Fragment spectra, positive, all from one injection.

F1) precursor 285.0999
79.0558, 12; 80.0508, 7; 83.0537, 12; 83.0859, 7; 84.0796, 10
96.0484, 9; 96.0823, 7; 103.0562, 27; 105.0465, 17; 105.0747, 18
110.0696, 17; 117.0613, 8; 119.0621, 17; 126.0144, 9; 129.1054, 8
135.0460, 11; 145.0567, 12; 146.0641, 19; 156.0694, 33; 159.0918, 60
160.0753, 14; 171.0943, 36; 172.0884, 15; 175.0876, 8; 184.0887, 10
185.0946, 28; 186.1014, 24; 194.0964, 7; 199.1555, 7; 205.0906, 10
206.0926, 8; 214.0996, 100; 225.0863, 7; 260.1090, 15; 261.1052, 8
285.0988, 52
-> Low-mass fragments fit 96.0823 C6H10N+, 84.0796 C5H10N+, 83.0859 C6H11+, 80.0508 C5H6N+, 79.0558 C6H7+. Formula candidates: C12H18N2O4P+ (score 0.15, explains 75%). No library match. RT 2.4 min.

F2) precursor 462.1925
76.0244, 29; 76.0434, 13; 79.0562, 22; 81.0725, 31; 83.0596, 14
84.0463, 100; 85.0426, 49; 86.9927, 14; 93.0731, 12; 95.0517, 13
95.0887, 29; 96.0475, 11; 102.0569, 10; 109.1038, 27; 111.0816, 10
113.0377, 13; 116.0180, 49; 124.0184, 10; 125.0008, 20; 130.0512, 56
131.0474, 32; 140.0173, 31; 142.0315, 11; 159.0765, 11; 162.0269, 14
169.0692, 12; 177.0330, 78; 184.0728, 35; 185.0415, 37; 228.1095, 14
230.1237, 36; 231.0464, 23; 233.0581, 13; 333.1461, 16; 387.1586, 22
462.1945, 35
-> Losses from the precursor: C2H5NO2 to 387.1586. Formula: undetermined. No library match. RT 2.5 min.

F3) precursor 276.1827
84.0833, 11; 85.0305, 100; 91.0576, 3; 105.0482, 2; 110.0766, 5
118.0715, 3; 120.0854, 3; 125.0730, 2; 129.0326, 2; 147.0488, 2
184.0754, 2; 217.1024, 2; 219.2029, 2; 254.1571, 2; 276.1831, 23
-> Ion formula C13H26NO5+; adduct and structure open. A better scan would help confirm this. Much of the strong signal is not assigned to this ion. RT 2.3 min.

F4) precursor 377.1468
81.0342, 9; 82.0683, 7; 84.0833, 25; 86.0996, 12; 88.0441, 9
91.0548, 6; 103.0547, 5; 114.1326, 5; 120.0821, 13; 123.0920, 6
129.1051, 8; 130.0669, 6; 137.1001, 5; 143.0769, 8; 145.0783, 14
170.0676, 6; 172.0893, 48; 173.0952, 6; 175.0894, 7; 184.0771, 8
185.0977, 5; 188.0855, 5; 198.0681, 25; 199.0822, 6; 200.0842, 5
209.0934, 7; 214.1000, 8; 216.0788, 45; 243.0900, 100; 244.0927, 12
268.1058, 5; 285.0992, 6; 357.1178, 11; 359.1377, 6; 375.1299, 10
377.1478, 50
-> Peaks explained: 120.0821 C8H10N+, 81.0342 C5H5O+. [M+H]+ of C17H20N4O6; best candidate, uncertain: Riboflavin, Cc1cc2nc3c(=O)[nH]c(=O)nc-3n(CC(O)C(O)C(O)CO)c2cc1C. Class: Pteridines and derivatives. Confidence 0.56. RT 2.4 min.
Candidates for C17H20N4O6 [M+H]+, with the chance of each: 0.56 Riboflavin, Cc1cc2nc3c(=O)[nH]c(=O)nc-3n(CC(O)C(O)C(O)CO)c2cc1C | 0.10 Cc1ccc2c(nc3c(=O)[nH]c(=O)nc-3n2CC(O)C(O)C(O)CO)c1C | 0.06 Cc1cc2nc3[nH]c(=O)n(CC(O)C(O)C(O)CO)c(=O)c3nc2cc1C | 0.03 Cc1ccc2nc3c(=O)[nH]c(=O)nc-3n(CC(O)C(O)C(O)CO)c2c1C | 0.25 none of these

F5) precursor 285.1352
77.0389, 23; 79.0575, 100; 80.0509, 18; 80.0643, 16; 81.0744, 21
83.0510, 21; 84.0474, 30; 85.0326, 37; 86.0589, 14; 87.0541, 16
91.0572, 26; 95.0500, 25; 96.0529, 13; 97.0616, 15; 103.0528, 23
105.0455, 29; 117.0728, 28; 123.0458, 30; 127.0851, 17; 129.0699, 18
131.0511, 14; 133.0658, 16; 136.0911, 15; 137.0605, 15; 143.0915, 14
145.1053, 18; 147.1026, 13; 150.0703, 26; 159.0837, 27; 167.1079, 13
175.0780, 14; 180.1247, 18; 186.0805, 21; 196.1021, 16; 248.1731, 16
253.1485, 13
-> Ion formula probably C14H21O6+. This ion alone may not settle the call. Much of the strong signal is not assigned to this ion. RT 2.5 min.

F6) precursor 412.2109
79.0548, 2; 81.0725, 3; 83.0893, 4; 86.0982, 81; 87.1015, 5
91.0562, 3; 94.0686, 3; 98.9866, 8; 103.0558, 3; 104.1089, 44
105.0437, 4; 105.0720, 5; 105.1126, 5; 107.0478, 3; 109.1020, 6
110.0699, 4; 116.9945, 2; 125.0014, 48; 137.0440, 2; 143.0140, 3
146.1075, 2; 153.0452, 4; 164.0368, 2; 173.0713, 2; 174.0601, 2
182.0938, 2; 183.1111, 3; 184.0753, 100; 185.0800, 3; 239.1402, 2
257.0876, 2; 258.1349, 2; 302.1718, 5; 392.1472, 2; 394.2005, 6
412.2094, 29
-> Fragment formulas: 394.2005 C17H33NO7P+, 302.1718 C11H29NO6P+, 125.0014 C2H6O4P+, 109.1020 C8H13+. A weak lead: LPC 9:1;O, C17H34NO8P, [M+H]+. Confidence 0.72. RT 2.5 min.

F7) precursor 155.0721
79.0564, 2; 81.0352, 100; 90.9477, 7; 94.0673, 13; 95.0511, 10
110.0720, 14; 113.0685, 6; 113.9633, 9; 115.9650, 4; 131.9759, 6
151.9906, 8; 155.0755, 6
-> Ion formula probably C8H11O3+. A better scan would help confirm this. Confidence 0.83. RT 2.4 min.

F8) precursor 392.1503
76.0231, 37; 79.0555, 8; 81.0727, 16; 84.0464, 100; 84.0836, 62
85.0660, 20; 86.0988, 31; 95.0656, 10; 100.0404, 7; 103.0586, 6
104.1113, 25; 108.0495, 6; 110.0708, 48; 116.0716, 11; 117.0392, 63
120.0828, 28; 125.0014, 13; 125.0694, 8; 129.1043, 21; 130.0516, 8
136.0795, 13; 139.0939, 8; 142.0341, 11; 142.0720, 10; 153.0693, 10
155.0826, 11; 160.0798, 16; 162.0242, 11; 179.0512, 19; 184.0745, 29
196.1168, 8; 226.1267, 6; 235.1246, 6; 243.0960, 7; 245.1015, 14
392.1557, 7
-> Ion formula probably C19H26N3O2S2+. A better scan would help confirm this. Much of the strong signal is not assigned to this ion. RT 2.4 min.

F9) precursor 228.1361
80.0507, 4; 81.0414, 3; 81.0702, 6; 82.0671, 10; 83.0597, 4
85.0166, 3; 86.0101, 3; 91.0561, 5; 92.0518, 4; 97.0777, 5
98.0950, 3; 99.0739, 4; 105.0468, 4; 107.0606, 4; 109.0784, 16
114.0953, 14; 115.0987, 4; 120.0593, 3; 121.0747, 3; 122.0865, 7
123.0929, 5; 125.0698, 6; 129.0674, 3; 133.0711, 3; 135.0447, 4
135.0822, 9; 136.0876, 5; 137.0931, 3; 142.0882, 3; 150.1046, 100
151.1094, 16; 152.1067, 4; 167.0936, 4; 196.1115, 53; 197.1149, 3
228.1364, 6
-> Losses from the precursor: CH4O to 196.1115. Ion formula probably C10H18N3O3+. A better scan would help confirm this. RT 2.3 min.

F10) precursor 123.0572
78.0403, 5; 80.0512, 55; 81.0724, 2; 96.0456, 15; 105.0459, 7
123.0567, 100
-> Losses from the precursor: H2O to 105.0459, HCN to 96.0456, HNCO to 80.0512. Low-mass fragments fit 80.0512 C5H6N+. Formula: undetermined. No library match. RT 2.4 min.

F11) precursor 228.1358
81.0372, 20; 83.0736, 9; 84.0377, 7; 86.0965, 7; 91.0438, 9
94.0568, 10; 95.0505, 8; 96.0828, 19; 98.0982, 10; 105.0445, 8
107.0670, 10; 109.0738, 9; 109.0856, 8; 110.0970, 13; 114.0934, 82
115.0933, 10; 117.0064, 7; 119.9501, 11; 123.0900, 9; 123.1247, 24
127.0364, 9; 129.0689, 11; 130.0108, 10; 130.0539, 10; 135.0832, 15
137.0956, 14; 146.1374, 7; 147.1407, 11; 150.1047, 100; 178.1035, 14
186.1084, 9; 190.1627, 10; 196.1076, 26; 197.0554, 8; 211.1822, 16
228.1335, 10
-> Ion formula probably C10H18N3O3+. A better scan would help confirm this. Much of the strong signal is not assigned to this ion. RT 2.3 min.

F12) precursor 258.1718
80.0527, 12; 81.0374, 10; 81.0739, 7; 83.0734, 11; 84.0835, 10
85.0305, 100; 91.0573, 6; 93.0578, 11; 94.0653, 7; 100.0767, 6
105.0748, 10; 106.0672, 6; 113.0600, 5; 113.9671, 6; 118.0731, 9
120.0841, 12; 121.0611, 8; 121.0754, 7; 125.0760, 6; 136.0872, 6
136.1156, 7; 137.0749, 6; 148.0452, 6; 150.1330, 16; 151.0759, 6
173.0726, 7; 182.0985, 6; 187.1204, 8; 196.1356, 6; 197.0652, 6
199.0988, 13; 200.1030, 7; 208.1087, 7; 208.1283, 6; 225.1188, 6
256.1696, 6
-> Losses from the precursor: C3H9N to 199.0988. Ion formula probably C13H24NO4+. A better scan would help confirm this. Much of the strong signal is not assigned to this ion. RT 2.4 min.

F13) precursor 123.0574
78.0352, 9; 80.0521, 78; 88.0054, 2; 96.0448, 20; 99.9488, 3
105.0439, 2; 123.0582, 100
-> Losses from the precursor: HNCO to 80.0521, CH3NO to 78.0352. Formula: undetermined. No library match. RT 2.4 min.

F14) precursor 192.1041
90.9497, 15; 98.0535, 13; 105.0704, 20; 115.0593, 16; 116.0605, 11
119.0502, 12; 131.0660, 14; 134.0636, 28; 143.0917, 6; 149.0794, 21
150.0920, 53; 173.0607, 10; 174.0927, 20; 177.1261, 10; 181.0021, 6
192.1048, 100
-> Losses from the precursor: H2O to 174.0927. Low-mass fragments fit 105.0704 C8H9+. Formula: undetermined. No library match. RT 2.5 min.

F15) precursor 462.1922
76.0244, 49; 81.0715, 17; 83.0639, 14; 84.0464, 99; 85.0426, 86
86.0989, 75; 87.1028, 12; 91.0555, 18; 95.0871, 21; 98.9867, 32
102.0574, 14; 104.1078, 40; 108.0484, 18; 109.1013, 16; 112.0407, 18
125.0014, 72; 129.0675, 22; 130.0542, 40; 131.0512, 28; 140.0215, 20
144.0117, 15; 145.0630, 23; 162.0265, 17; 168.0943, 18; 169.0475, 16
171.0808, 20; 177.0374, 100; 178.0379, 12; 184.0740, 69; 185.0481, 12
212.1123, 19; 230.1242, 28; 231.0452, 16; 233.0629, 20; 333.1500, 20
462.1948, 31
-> Losses from the precursor: C5H7NO3 to 333.1500. Low-mass fragments fit 112.0407 C5H6NO2+, 104.1078 C5H14NO+, 95.0871 C7H11+, 81.0715 C6H9+. Commonly read as 104.1078 (choline), though other structures fit. Formula: undetermined. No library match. RT 2.5 min.

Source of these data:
Organism: Mus musculus
Instrument: maXis
Health: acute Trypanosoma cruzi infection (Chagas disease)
Material: heart tissue
Data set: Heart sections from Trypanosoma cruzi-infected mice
